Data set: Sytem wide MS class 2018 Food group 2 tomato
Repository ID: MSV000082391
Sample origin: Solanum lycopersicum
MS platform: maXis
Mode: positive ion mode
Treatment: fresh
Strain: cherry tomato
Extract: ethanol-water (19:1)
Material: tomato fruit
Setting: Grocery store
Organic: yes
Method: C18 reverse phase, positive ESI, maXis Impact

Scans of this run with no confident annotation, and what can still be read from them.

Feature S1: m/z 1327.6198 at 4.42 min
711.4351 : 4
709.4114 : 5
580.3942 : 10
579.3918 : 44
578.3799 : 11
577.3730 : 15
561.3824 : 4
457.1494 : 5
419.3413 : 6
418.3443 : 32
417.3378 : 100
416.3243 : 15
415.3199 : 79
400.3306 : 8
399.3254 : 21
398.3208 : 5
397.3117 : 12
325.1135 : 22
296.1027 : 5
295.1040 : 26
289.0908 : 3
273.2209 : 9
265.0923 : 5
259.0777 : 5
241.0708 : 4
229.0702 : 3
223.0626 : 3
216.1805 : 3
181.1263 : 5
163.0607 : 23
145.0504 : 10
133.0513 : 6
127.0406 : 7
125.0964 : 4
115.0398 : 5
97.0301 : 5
Low-mass fragments fit 127.0406 C6H7O3+, 115.0398 C5H7O3+. Formula: undetermined. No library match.

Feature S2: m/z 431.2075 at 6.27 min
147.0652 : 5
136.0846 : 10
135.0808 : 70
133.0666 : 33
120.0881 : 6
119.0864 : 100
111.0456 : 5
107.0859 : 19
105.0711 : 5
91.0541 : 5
Ion formula probably C24H31O7+. Estimated probability 0.58.
Peaks:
147.0652: C6H11O4+
135.0808: C9H11O+
119.0864: C9H11+
111.0456: C6H7O2+
107.0859: C8H11+
105.0711: C8H9+
91.0541: C7H7+

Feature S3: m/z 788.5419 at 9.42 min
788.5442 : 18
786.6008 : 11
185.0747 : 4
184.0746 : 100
Ion formula probably C42H79NO10P+. Estimated probability 0.54.
Peaks:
788.5442: C42H79NO10P+ (precursor)
184.0746: C5H15NO4P+

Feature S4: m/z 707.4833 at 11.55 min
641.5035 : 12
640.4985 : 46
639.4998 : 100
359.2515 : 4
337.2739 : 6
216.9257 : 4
Formula candidates: C41H72O5PS+ 0.11. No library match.
